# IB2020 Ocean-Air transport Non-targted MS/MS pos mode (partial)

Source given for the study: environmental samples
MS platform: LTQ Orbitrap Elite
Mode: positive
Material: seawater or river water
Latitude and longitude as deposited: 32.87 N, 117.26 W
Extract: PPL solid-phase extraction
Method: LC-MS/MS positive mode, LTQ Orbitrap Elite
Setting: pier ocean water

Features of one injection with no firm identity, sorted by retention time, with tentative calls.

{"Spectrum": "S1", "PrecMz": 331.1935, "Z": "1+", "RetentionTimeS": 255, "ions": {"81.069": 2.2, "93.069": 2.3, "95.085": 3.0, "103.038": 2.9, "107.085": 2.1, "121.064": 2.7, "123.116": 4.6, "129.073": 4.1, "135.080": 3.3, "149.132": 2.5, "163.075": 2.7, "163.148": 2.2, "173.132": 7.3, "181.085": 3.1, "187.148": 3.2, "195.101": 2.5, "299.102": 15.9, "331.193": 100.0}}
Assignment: Fragments with one fitting formula: 173.132 C13H17+, 163.148 C12H19+, 149.132 C11H17+, 123.116 C9H15+, 121.064 C8H9O+, 107.085 C8H11+, 103.038 C4H7O3+, 95.085 C7H11+, 93.069 C7H9+, 81.069 C6H9+.

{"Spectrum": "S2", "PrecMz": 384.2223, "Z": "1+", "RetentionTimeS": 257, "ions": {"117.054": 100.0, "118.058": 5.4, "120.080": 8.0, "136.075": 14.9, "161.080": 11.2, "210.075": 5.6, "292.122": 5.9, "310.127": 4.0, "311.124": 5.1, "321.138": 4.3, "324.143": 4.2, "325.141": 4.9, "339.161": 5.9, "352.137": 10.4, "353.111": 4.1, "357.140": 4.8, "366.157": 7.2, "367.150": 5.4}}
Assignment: Fragments with one fitting formula: 136.075 C8H10NO+, 120.080 C8H10N+, 117.054 C5H9O3+. Candidate ion formulas, none certain: C16H34NO9+ (score 0.42, explains 43%).

{"Spectrum": "S3", "PrecMz": 680.4422, "Z": "1+", "RetentionTimeS": 259, "ions": {"72.080": 1.7, "73.064": 2.3, "84.099": 1.4, "87.043": [13.2, "C4H7O2+"], "89.059": [100.0, "C4H9O2+"], "90.062": 3.3, "107.070": [7.6, "C4H11O3+"], "117.090": 2.1, "130.085": 1.3, "131.070": [6.4, "C6H11O3+"], "133.085": [91.1, "C6H13O3+"], "134.089": 3.2, "175.096": 2.4, "177.111": [20.0, "C8H17O4+"], "221.137": 1.5, "476.459": 1.2, "493.199": 1.3, "539.207": 1.3}}
Assignment: Ion C30H66NO15+, likely [M+NH4]+ of C30H62O15; structure open. Class: Organooxygen compounds.
Candidates for C30H62O15 [M+NH4]+, with the chance of each: CCOCCOCCOCCOCCOCCOCCOCCOCCOCCOCCOCCOCCOCCOCCO 0.43; OCCOCCOCCOCCOCCOCCOCCCCOCCOCCOCCOCCOCCOCCOCCO 0.17; something else 0.40

{"Spectrum": "S4", "PrecMz": 635.3845, "Z": "1+", "RetentionTimeS": 259, "ions": {"73.065": 1.2, "86.096": 1.7, "87.044": [13.1, "C4H7O2+"], "89.059": [100.0, "C4H9O2+"], "107.070": [7.4, "C4H11O3+"], "113.060": 1.4, "116.071": 1.5, "117.091": 1.9, "120.081": 2.0, "130.087": 2.7, "131.069": [5.2, "C6H11O3+"], "133.085": [73.5, "C6H13O3+"], "149.117": 1.6, "151.097": 1.3, "175.097": 2.1, "177.111": [8.5, "C8H17O4+"], "617.238": 2.0}}
Assignment: Likely HO-PEG14-OH, OCCOCCOCCOCCOCCOCCOCCOCCOCCOCCOCCOCCOCCOCCO (C28H58O15, [M+H]+). Class: Organooxygen compounds.
Candidates for C28H58O15 [M+H]+, with the chance of each: HO-PEG14-OH, OCCOCCOCCOCCOCCOCCOCCOCCOCCOCCOCCOCCOCCOCCO 0.83; something else 0.17

{"Spectrum": "S5", "PrecMz": 566.4272, "Z": "1+", "RetentionTimeS": 260, "ions": {"114.091": [5.0, "C6H12NO+"], "209.164": [20.4, "C12H21N2O+"], "210.167": 3.4, "226.191": [2.9, "C12H24N3O+"], "228.159": [7.0, "C12H22NO3+"], "322.248": [25.0, "C18H32N3O2+"], "323.253": 6.1, "339.274": [4.1, "C18H35N4O2+"], "340.254": [2.5, "C13H34N5O5+"], "341.241": [7.1, "C18H33N2O4+"], "435.331": [22.8, "C24H43N4O3+ loss of C6H13NO2"], "436.335": 9.4, "453.342": [8.8, "C24H45N4O4+ loss of C6H11NO"], "454.345": 3.6, "548.415": [53.8, "C30H54N5O4+ loss of H2O"], "549.418": 32.7, "550.421": 5.1, "566.425": [100.0, "C30H56N5O5+ precursor"]}}
Assignment: Ion C30H56N5O5+, likely [M+H]+ of C30H55N5O5; structure open.
Candidates for C30H55N5O5 [M+H]+, with the chance of each: O=C1CCCCCNC(=O)CCCCCNC(=O)CCCCCNC(=O)CCCCCNC(=O)CCCCCN1 0.45; something else 0.55

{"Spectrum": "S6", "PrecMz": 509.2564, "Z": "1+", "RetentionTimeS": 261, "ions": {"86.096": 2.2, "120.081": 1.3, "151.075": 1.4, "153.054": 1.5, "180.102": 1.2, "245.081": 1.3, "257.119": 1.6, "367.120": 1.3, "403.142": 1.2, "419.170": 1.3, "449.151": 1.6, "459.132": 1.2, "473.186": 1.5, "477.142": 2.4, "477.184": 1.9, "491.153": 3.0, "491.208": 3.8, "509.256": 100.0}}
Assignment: Fragments with one fitting formula: 153.054 C8H9O3+, 151.075 C9H11O2+, 120.081 C8H10N+, 86.096 C5H12N+. Often a marker: 120.081 (phenylalanine immonium), 86.096 (leucine or isoleucine immonium); isomers are possible.

{"Spectrum": "S7", "PrecMz": 290.2110, "Z": "1+", "RetentionTimeS": 263, "ions": {"70.065": 0.7, "88.075": [20.3, "C4H10NO+"], "106.086": [4.1, "C4H12NO2+ loss of C14H16"], "128.070": [0.9, "C6H10NO2+ loss of C12H18"], "190.158": [5.2, "C13H20N+ loss of C5H8O2"], "218.055": 2.3, "229.142": 14.8, "230.079": 1.0, "240.159": 0.7, "244.094": 0.8, "244.135": 0.6, "258.073": 0.7, "262.104": 0.7, "262.142": 0.5, "272.089": 1.0, "272.128": 1.2, "272.182": 0.7, "290.211": [100.0, "C18H28NO2+ precursor"]}}
Assignment: Best ion formula, uncertain: C18H28NO2+.

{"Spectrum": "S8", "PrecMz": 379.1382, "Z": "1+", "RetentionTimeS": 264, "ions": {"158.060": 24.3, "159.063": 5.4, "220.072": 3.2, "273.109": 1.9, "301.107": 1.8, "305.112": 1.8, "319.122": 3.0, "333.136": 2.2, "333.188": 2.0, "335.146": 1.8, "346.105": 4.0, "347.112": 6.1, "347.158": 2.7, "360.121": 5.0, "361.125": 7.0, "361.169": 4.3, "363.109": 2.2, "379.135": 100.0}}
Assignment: The ion is C19H23O8+. This scan alone may not settle the call.

{"Spectrum": "S9", "PrecMz": 696.4372, "Z": "1+", "RetentionTimeS": 266, "ions": {"87.044": [15.7, "C4H7O2+"], "89.059": [100.0, "C4H9O2+"], "90.063": 3.2, "107.070": [8.5, "C4H11O3+"], "117.091": 2.2, "130.085": 3.5, "131.070": [6.2, "C6H11O3+"], "133.085": [89.5, "C6H13O3+"], "134.089": 5.5, "140.107": 2.4, "151.096": 2.0, "175.096": 3.3, "177.111": [17.6, "C8H17O4+"], "190.106": 2.4, "221.139": 2.3}}
Assignment: Likely HO-PEG15-OH, OCCOCCOCCOCCOCCOCCOCCOCCOCCOCCOCCOCCOCCOCCOCCO (C30H62O16, [M+NH4]+). Class: Organooxygen compounds.
Candidates for C30H62O16 [M+NH4]+, with the chance of each: HO-PEG15-OH, OCCOCCOCCOCCOCCOCCOCCOCCOCCOCCOCCOCCOCCOCCOCCO 0.89; something else 0.11

{"Spectrum": "S10", "PrecMz": 400.1725, "Z": "1+", "RetentionTimeS": 267, "ions": {"62.060": [6.3, "C2H8NO+"], "89.059": [5.8, "C4H9O2+"], "101.059": [9.1, "C5H9O2+"], "153.091": [8.8, "C9H13O2+"], "189.112": [7.3, "C9H17O4+"], "203.127": [14.5, "C10H19O4+ loss of C5H12NO5P"], "212.127": [8.7, "C11H18NO3+ loss of C4H13O6P"], "227.126": [19.2, "C12H19O4+ loss of C3H12NO5P"], "259.153": [100.0, "C13H23O5+ loss of C2H8NO4P"], "307.093": [16.3, "C12H20O7P+ loss of C3H11NO2"], "325.104": [15.6, "C12H22O8P+ loss of C3H9NO"], "332.242": 6.0, "337.126": 6.4, "339.117": 6.0, "365.118": 5.9, "368.131": 7.1, "382.133": 8.0, "400.175": [23.1, "C15H31NO9P+ precursor"]}}
Assignment: Best ion formula, uncertain: C15H31NO9P+. Class: Glycerophospholipids.

{"Spectrum": "S11", "PrecMz": 548.3269, "Z": "1+", "RetentionTimeS": 271, "ions": {"59.049": 4.0, "87.044": [6.5, "C4H7O2+"], "89.059": [37.2, "C4H9O2+"], "103.039": 2.6, "117.054": [100.0, "C5H9O3+"], "118.970": 2.5, "133.085": [37.5, "C6H13O3+"], "144.065": 2.5, "161.081": [12.9, "C7H13O4+"], "177.112": [6.3, "C8H17O4+"], "209.166": 2.5, "225.287": 2.7, "232.097": 2.7, "272.102": 2.4, "420.222": 5.6, "420.274": 2.5, "484.164": 2.5, "498.181": 2.7}}
Assignment: Likely COC(=O)COCCOCCOCCOCCOCCOCCOCCOCCOCCOCCO (C23H46O13, [M+NH4]+). Class: Carboxylic acids and derivatives.
Candidates for C23H46O13 [M+NH4]+, with the chance of each: COC(=O)COCCOCCOCCOCCOCCOCCOCCOCCOCCOCCO 0.71; O=C(O)CCOCCOCCOCCOCCOCCOCCOCCOCCOCCOCCO 0.04; something else 0.25

{"Spectrum": "S12", "PrecMz": 740.4641, "Z": "1+", "RetentionTimeS": 274, "ions": {"59.999": 1.3, "73.064": 1.9, "86.096": 2.2, "87.044": [18.8, "C4H7O2+"], "89.059": [100.0, "C4H9O2+"], "107.070": [7.9, "C4H11O3+"], "117.091": 2.4, "130.086": 2.7, "131.070": [7.4, "C6H11O3+"], "133.085": [92.5, "C6H13O3+"], "149.116": 1.5, "151.096": 2.2, "175.096": 3.2, "177.111": [19.3, "C8H17O4+"], "184.073": 2.1}}
Assignment: Likely HO-PEG16-OH, OCCOCCOCCOCCOCCOCCOCCOCCOCCOCCOCCOCCOCCOCCOCCOCCO (C32H66O17, [M+NH4]+). Class: Organooxygen compounds.
Candidates for C32H66O17 [M+NH4]+, with the chance of each: HO-PEG16-OH, OCCOCCOCCOCCOCCOCCOCCOCCOCCOCCOCCOCCOCCOCCOCCOCCO 0.84; something else 0.16

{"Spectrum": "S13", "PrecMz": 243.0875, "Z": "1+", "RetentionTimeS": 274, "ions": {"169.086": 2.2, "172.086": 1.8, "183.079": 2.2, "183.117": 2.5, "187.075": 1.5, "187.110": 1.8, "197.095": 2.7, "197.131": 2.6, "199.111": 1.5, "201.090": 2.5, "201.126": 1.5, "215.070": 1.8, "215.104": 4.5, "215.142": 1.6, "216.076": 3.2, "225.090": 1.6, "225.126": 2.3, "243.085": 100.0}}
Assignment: Neutral losses: HCN to 216.076, C2H2O3 to 169.086. Fragments with one fitting formula: 172.086 C10H10N3+.

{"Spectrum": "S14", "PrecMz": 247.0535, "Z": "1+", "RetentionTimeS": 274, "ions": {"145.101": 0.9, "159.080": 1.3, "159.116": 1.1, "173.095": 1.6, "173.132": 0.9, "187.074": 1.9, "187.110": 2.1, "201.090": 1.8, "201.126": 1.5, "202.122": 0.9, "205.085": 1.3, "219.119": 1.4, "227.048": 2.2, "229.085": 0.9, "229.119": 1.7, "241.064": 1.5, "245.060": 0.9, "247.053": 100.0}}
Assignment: Unassigned.

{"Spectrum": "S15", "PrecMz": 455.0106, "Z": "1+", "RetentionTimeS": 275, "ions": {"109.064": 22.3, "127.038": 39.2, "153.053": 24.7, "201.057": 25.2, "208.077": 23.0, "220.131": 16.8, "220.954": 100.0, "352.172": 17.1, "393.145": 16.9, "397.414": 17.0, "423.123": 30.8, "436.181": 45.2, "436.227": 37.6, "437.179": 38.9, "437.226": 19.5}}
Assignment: Fragments with one fitting formula: 153.053 C8H9O3+, 109.064 C7H9O+.

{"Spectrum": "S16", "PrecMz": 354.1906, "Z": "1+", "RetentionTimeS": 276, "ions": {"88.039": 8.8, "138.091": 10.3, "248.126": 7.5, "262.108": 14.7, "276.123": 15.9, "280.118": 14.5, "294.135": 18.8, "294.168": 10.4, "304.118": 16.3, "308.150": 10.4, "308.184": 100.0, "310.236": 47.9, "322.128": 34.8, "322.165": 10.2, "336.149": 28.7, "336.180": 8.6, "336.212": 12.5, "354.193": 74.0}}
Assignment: Neutral losses: CH2O2 to 308.184, C2H4O2 to 294.168. Fragments with one fitting formula: 138.091 C8H12NO+, 88.039 C3H6NO2+.

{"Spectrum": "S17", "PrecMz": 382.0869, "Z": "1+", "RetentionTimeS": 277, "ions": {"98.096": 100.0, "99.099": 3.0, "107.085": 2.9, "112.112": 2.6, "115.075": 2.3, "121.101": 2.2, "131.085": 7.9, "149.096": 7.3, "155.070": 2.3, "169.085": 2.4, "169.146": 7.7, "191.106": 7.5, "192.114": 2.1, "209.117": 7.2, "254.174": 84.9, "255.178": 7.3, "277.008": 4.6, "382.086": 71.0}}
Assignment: Fragments with one fitting formula: 149.096 C10H13O+, 131.085 C10H11+, 98.096 C6H12N+.

{"Spectrum": "S18", "PrecMz": 592.3536, "Z": "1+", "RetentionTimeS": 277, "ions": {"59.049": [7.7, "C3H7O+"], "89.059": [23.7, "C4H9O2+"], "117.054": [100.0, "C5H9O3+"], "133.085": [27.6, "C6H13O3+"], "161.079": 7.6}}
Assignment: Likely COC(=O)COCCOCCOCCOCCOCCOCCOCCOCCOCCOCCOCCO (C25H50O14, [M+NH4]+). Class: Carboxylic acids and derivatives.
Candidates for C25H50O14 [M+NH4]+, with the chance of each: COC(=O)COCCOCCOCCOCCOCCOCCOCCOCCOCCOCCOCCO 0.73; something else 0.27

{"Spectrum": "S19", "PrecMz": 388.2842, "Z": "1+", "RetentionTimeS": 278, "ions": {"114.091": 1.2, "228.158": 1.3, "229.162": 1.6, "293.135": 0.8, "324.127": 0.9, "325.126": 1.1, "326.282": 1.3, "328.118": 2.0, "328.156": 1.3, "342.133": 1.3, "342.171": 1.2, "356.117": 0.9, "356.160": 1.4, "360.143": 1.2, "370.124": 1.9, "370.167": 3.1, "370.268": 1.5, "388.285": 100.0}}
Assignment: Best ion formula, uncertain: C24H38NO3+.

{"Spectrum": "S20", "PrecMz": 784.4902, "Z": "1+", "RetentionTimeS": 280, "ions": {"73.064": 2.5, "87.043": [18.6, "C4H7O2+"], "89.059": [100.0, "C4H9O2+"], "90.062": 1.3, "107.070": [8.4, "C4H11O3+"], "113.059": 1.2, "115.074": 1.3, "117.091": 3.1, "130.085": 2.2, "131.070": [5.8, "C6H11O3+"], "133.085": [83.3, "C6H13O3+"], "134.088": 1.3, "149.116": 1.3, "151.096": 1.8, "175.096": 2.9, "177.111": [16.2, "C8H17O4+"], "221.138": 1.2}}
Assignment: Likely HO-PEG17-OH, OCCOCCOCCOCCOCCOCCOCCOCCOCCOCCOCCOCCOCCOCCOCCOCCOCCO (C34H70O18, [M+NH4]+). Class: Organooxygen compounds.
Candidates for C34H70O18 [M+NH4]+, with the chance of each: HO-PEG17-OH, OCCOCCOCCOCCOCCOCCOCCOCCOCCOCCOCCOCCOCCOCCOCCOCCOCCO 0.87; something else 0.13

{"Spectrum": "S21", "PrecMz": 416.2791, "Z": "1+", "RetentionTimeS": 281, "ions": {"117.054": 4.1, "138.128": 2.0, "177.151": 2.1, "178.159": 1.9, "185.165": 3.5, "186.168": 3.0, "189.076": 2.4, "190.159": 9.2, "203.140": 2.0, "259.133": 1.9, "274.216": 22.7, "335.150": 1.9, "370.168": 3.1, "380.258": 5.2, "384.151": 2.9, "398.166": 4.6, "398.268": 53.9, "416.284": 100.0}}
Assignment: Candidate ion formulas, none certain: C25H38NO4+ (score 0.97, explains 47%). Top candidate: [M+H]+ of C25H37NO4. Assuming C25H38NO4+: fragments: 398.268 C25H36NO3+, 274.216 C18H28NO+, 190.159 C13H20N+, 117.054 C5H9O3+.

{"Spectrum": "S22", "PrecMz": 472.2751, "Z": "1+", "RetentionTimeS": 285, "ions": {"50.936": 8.5, "58.026": 8.2, "86.096": 7.6, "110.060": 11.3, "117.054": [100.0, "C5H9O3+"], "157.111": 7.8, "187.174": 8.1, "235.796": 7.5, "284.022": 7.9, "364.349": 8.0, "366.000": 9.5, "379.669": 8.7, "405.861": 7.6, "440.239": 26.5, "441.240": 21.9, "445.966": 9.1, "455.215": 9.5, "470.111": 7.7}}
Assignment: Ion C20H42NO11+, likely [M+NH4]+ of C20H38O11; structure open. This scan alone may not settle the call.
Candidates for C20H38O11 [M+NH4]+, with the chance of each: CCOC(=O)CCOCCOCCOCCOCCOCCOCCOCC(=O)OC 0.11; COC(=O)COCCOCCOCCOCCOCCOCCOCCOCC(C)=O (in silico) 0.04; COC(=O)CCCOCCOCCOCCOCCOCCOCCOCC(=O)OC (in silico) 0.03; something else 0.82

{"Spectrum": "S23", "PrecMz": 636.3797, "Z": "1+", "RetentionTimeS": 286, "ions": {"59.049": [4.5, "C3H7O+"], "87.044": [5.8, "C4H7O2+"], "89.059": [29.7, "C4H9O2+"], "90.062": 1.1, "107.070": 2.5, "117.054": [100.0, "C5H9O3+"], "118.057": 5.2, "131.070": 2.2, "133.085": [27.0, "C6H13O3+"], "134.089": 2.3, "161.080": [10.2, "C7H13O4+"], "175.096": 1.2, "177.112": [5.7, "C8H17O4+"]}}
Assignment: Likely COC(=O)COCCOCCOCCOCCOCCOCCOCCOCCOCCOCCOCCOCCO (C27H54O15, [M+NH4]+). Class: Carboxylic acids and derivatives.
Candidates for C27H54O15 [M+NH4]+, with the chance of each: COC(=O)COCCOCCOCCOCCOCCOCCOCCOCCOCCOCCOCCOCCO 0.74; O=C(O)CCOCCOCCOCCOCCOCCOCCOCCOCCOCCOCCOCCOCCO 0.06; something else 0.20

{"Spectrum": "S24", "PrecMz": 828.5159, "Z": "1+", "RetentionTimeS": 287, "ions": {"54.075": 4.9, "73.086": 4.0, "78.054": 3.9, "87.044": [22.1, "C4H7O2+"], "88.013": 4.8, "89.059": [100.0, "C4H9O2+"], "91.900": 4.3, "125.034": 4.5, "133.085": [81.9, "C6H13O3+"], "170.213": 4.3, "177.111": [16.1, "C8H17O4+"], "184.074": [4.6, "C12H10NO+"], "195.143": 5.4, "255.797": 4.7, "570.399": 5.4, "807.863": 5.1}}
Assignment: [M+NH4]+ of C36H74O19; best candidate, uncertain: OCCOCCOCCOCCOCCOCCOCCOCCOCCOCCOCCOCCOCCOCCOCCOCCOCCOCCO. Class: Organooxygen compounds.
Candidates for C36H74O19 [M+NH4]+, with the chance of each: OCCOCCOCCOCCOCCOCCOCCOCCOCCOCCOCCOCCOCCOCCOCCOCCOCCOCCO 0.68; something else 0.32

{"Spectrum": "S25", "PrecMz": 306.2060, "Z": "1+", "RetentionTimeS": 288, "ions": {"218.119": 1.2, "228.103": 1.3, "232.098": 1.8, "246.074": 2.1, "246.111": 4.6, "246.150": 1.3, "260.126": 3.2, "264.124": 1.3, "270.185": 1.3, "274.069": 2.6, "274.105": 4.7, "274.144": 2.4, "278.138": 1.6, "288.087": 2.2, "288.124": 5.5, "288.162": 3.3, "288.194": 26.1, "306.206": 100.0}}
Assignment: Neutral losses: H2O to 288.194. Candidate ion formulas, none certain: C18H28NO3+ (score 0.37, explains 16%).
